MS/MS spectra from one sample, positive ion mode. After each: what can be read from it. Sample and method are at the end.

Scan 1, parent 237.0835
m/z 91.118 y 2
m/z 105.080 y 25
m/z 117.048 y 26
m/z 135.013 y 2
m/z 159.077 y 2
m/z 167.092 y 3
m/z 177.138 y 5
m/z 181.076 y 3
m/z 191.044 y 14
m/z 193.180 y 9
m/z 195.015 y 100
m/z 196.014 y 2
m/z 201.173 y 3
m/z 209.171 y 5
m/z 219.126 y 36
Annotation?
Reads as calcium adduct ion (CaC8H21O3S+). This scan alone may not settle the call. RT 6.4 min.

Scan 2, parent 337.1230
m/z 91.054 y 80 assignment C7H7+
m/z 105.034 y 11 assignment C7H5O+
m/z 231.080 y 47 assignment C17H11O+ (loss of C7H6O)
m/z 259.075 y 26 assignment C18H11O2+ (loss of C6H6)
m/z 291.117 y 3
m/z 309.128 y 6 assignment C23H17O+ (loss of CO)
m/z 319.111 y 2
m/z 337.122 y 100 assignment C24H17O2+ (precursor)
Which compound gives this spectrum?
Best ion formula, uncertain: C24H17O2+. RT 6.4 min.

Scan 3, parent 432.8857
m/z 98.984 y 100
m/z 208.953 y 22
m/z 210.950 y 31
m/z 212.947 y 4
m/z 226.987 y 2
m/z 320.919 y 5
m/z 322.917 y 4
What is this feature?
Likely inorganic or metal-containing ion. RT 6.4 min.

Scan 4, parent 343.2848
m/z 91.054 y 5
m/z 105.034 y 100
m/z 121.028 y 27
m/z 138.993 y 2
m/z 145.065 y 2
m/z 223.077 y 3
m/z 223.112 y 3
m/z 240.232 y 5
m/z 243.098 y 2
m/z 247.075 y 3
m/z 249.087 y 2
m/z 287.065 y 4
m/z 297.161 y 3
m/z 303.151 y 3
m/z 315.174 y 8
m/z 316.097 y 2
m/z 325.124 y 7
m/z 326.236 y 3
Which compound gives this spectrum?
Candidate ion formulas, none certain: C20H39O4+ (43% of fragment height). The first would be C20H38O4 as [M+H]+. If C20H39O4+: main product ions: 105.034 C7H5O+, 91.054 C7H7+. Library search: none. RT 6.5 min.

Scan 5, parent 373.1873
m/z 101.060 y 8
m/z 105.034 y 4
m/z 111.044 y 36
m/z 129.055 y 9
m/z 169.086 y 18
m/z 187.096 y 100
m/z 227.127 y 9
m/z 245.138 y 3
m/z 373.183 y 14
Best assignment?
The ion at 187.096 would be the monomer if this is a proton-bound dimer. Fragments with one fitting formula: 129.055 C6H9O3+, 111.044 C6H7O2+, 101.060 C5H9O2+. Candidate ion formulas, none certain: C18H29O8+ (87% of fragment height). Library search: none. RT 6.6 min.

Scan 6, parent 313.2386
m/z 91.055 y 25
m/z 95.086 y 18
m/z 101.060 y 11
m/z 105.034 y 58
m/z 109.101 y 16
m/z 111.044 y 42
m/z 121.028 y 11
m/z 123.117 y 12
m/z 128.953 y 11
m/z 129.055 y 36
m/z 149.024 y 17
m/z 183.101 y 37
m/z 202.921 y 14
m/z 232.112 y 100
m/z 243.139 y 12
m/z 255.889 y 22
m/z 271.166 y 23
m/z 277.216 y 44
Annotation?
Fragments with one fitting formula: 129.055 C6H9O3+, 123.117 C9H15+, 111.044 C6H7O2+, 109.101 C8H13+, 101.060 C5H9O2+, 95.086 C7H11+, 91.055 C7H7+. Formula: undetermined. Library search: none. RT 6.6 min.

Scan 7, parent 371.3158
m/z 101.060 y 31 assignment C5H9O2+
m/z 105.034 y 26 assignment C7H5O+
m/z 111.044 y 85 assignment C6H7O2+
m/z 116.968 y 9
m/z 128.953 y 7
m/z 129.055 y 100 assignment C6H9O3+
m/z 133.085 y 4
m/z 147.065 y 19 assignment C6H11O4+
m/z 195.036 y 75
m/z 233.097 y 4
m/z 268.263 y 13
m/z 268.951 y 7
m/z 269.130 y 19
m/z 285.009 y 13
m/z 310.996 y 9
m/z 329.007 y 8
m/z 355.069 y 20
m/z 361.959 y 9
Identity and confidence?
Tentatively Di(2-ethylhexyl) adipate, CCCCC(CC)COC(=O)CCCCC(=O)OCC(CC)CCCC or a related isomer (C22H42O4, [M+H]+). RT 6.7 min.
Structure candidates for C22H42O4 [M+H]+, most likely first: 39% Di(2-ethylhexyl) adipate, CCCCC(CC)COC(=O)CCCCC(=O)OCC(CC)CCCC; 5% Dioctyl adipate, CCCCCCCCOC(=O)CCCCC(=O)OCCCCCCCC; 56% not listed

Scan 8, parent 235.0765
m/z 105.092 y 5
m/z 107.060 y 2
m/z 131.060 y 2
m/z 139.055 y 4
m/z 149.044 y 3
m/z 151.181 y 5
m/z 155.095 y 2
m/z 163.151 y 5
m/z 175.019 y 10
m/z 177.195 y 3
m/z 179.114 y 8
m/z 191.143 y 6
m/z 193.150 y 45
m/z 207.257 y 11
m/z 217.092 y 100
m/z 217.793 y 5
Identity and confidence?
Best ion formula, uncertain: C16H11O2+. This scan alone may not settle the call. Much of the strong signal is not assigned to this ion. RT 6.9 min.

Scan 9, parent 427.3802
m/z 101.060 y 52 assignment C5H9O2+
m/z 105.033 y 5 assignment C7H5O+
m/z 111.044 y 100 assignment C6H7O2+
m/z 114.103 y 3
m/z 128.953 y 6
m/z 129.055 y 60 assignment C6H9O3+
m/z 133.062 y 3
m/z 147.064 y 4 assignment C6H11O4+
m/z 158.158 y 3
m/z 164.921 y 3
m/z 269.212 y 7 assignment C16H29O3+ (loss of C10H22O)
m/z 307.103 y 3
m/z 334.761 y 3
m/z 345.929 y 3
m/z 366.119 y 4
Which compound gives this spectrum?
Likely formula C26H50O4 ([M+H]+, ion C26H51O4+). RT 6.9 min.
Structure candidates for C26H50O4 [M+H]+, most likely first: 21% bis(8-methylnonyl) hexanedioate, CC(C)CCCCCCCOC(=O)CCCCC(=O)OCCCCCCCC(C)C; 8% didecyl hexanedioate, CCCCCCCCCCOC(=O)CCCCC(=O)OCCCCCCCCCC; 3% bis(5-methyl-2-propan-2-ylhexyl) hexanedioate, CC(C)CCC(COC(=O)CCCCC(=O)OCC(CCC(C)C)C(C)C)C(C)C; 68% not listed

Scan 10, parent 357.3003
m/z 91.054 y 8 assignment C7H7+
m/z 105.034 y 78 assignment C7H5O+
m/z 105.070 y 6 assignment C8H9+
m/z 115.039 y 100 assignment C5H7O3+
m/z 117.070 y 8 assignment C9H9+
m/z 128.952 y 6
m/z 133.049 y 7 assignment C5H9O4+
m/z 135.092 y 10
m/z 136.076 y 19
m/z 207.082 y 8
m/z 237.091 y 17
m/z 287.008 y 6
m/z 311.142 y 26
m/z 316.858 y 14
m/z 326.129 y 16
m/z 339.134 y 8
m/z 340.168 y 9
m/z 357.295 y 9
Annotation?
Likely formula C21H40O4 ([M+H]+, ion C21H41O4+). This scan alone may not settle the call. RT 7.1 min.

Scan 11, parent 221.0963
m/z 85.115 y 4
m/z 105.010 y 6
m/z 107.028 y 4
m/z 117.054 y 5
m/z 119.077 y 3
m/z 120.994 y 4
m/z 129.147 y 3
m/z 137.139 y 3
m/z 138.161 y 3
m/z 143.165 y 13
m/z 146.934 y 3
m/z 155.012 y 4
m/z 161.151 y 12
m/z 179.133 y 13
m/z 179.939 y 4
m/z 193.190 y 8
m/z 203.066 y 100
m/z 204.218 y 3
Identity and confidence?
Composition C16H13O+; not identified further. This scan alone may not settle the call. Much of the strong signal is not assigned to this ion. RT 7.2 min.

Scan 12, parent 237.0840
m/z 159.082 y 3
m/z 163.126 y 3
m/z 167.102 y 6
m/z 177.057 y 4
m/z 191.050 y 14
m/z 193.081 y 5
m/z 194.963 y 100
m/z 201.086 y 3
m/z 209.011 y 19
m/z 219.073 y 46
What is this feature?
Reads as calcium adduct ion (CaC8H21O3S+). This scan alone may not settle the call. RT 7.4 min.

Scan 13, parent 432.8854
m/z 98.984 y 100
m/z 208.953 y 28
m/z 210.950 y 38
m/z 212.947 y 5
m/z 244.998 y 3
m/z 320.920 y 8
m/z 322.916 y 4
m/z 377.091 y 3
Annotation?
Likely inorganic or metal-containing ion. RT 7.4 min.

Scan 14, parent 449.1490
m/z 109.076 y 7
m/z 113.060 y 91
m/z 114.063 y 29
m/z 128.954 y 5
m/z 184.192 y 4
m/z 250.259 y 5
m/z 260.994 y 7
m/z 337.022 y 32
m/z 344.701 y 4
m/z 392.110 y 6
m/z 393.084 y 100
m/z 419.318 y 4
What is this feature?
Fragments with one fitting formula: 113.060 C6H9O2+, 109.076 C6H9N2+. Formula: undetermined. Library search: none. RT 7.5 min.

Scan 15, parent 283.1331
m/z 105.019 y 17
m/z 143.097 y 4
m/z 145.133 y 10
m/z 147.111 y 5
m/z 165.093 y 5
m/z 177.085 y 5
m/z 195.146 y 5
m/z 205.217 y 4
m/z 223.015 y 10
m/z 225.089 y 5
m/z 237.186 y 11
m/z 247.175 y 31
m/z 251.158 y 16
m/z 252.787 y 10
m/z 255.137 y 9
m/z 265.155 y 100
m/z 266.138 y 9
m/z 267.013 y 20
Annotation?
Composition C18H19O3+; not identified further. This scan alone may not settle the call. Much of the strong signal is not assigned to this ion. RT 7.6 min.

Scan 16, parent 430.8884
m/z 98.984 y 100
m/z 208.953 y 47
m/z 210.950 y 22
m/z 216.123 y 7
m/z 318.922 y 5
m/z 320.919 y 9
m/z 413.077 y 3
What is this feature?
Likely inorganic or metal-containing ion. RT 7.6 min.

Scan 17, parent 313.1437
m/z 91.054 y 31 assignment C7H7+
m/z 95.086 y 14 assignment C7H11+
m/z 101.060 y 7 assignment C5H9O2+
m/z 105.034 y 39 assignment C7H5O+
m/z 109.101 y 8 assignment C8H13+
m/z 111.044 y 29 assignment C6H7O2+
m/z 115.054 y 15 assignment C9H7+ (loss of C10H14O4)
m/z 121.101 y 4 assignment C9H13+ (loss of C10H8O4)
m/z 128.953 y 8
m/z 129.055 y 20 assignment C6H9O3+ (loss of C13H12O)
m/z 149.023 y 14 assignment C8H5O3+ (loss of C11H16O)
m/z 183.102 y 17 assignment C10H15O3+ (loss of C9H6O)
m/z 193.101 y 100 assignment C15H13+ (loss of C4H8O4)
m/z 202.922 y 5
m/z 209.095 y 7
m/z 255.889 y 16
m/z 271.166 y 9
m/z 277.215 y 10
What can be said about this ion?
Likely formula C19H20O4 ([M+H]+, ion C19H21O4+). RT 7.7 min.

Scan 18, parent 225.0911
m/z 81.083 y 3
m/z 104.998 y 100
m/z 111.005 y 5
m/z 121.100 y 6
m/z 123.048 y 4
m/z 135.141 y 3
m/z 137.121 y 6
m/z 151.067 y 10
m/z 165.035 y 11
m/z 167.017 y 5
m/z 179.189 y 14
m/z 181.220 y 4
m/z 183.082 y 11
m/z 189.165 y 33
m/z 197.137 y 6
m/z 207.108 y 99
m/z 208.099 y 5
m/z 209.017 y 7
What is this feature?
Composition C15H13O2+; not identified further. This scan alone may not settle the call. Much of the strong signal is not assigned to this ion. RT 7.7 min.

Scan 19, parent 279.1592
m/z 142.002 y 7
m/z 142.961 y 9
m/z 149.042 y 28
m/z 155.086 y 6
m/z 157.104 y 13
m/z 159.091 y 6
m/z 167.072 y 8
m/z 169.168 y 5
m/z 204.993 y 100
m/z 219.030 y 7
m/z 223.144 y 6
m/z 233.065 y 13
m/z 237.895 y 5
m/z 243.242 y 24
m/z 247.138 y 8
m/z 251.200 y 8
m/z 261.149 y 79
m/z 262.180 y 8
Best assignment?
Best ion formula, uncertain: C16H23O4+. Much of the strong signal is not assigned to this ion. RT 7.8 min.

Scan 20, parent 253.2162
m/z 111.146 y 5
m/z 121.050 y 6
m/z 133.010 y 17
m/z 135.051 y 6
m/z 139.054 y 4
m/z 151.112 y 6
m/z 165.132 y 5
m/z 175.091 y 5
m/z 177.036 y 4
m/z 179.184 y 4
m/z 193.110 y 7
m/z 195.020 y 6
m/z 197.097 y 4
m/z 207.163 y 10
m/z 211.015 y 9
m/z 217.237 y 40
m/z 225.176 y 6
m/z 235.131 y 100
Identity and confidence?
Best ion formula, uncertain: C16H29O2+. Much of the strong signal is not assigned to this ion. RT 8.0 min.

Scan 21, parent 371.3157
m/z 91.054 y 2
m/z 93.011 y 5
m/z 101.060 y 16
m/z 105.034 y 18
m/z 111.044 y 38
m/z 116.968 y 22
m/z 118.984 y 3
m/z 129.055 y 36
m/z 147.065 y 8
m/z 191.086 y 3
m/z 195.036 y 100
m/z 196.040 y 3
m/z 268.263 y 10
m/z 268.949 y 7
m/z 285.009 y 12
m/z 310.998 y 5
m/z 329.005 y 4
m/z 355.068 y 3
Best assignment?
Composition C22H43O4+; not identified further. RT 8.1 min.

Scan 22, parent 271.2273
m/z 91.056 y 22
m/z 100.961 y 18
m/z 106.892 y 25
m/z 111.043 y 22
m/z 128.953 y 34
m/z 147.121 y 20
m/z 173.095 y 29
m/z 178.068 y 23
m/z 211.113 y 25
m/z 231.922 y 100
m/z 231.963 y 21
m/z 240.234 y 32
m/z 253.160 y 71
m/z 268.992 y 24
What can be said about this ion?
Best ion formula, uncertain: C16H31O3+. This ion alone may not settle the call. RT 8.2 min.

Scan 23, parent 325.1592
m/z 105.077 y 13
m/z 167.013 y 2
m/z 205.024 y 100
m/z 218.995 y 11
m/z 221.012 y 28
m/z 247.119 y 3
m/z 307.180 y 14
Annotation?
Composition C24H21O+; not identified further. This scan alone may not settle the call. Much of the strong signal is not assigned to this ion. RT 8.5 min.

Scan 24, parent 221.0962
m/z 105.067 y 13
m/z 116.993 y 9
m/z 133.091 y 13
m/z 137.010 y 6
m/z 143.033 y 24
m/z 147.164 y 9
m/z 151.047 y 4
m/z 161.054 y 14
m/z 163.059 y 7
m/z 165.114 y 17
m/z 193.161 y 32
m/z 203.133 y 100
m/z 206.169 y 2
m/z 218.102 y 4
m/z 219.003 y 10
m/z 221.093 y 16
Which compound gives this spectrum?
Composition C16H13O+; not identified further. This scan alone may not settle the call. Much of the strong signal is not assigned to this ion. RT 8.5 min.

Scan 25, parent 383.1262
m/z 105.034 y 4 assignment C7H5O+
m/z 247.073 y 100 assignment C15H12NaO2+ (loss of C8H8O2)
m/z 263.067 y 12 assignment C15H12NaO3+ (loss of C8H8O)
m/z 327.103 y 3
What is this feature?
Likely formula C23H20O4 ([M+Na]+, ion C23H20NaO4+). RT 8.5 min.

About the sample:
Species: Homo sapiens
MS platform: LTQ Orbitrap Velos
Preparation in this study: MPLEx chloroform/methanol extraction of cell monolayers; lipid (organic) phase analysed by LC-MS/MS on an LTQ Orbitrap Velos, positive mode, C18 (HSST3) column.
Sample: method: lipidomics LC-MS/MS, positive mode, C18 column, LTQ Orbitrap Velos; strain: Calu-3; extract: MPLEx chloroform/methanol, organic phase (lipids); material: cultured lung cells, lipid extract; time: 0 h; treatment: mock infection
Title: Human Calu-3 cell lipidome response to H1N1
Repository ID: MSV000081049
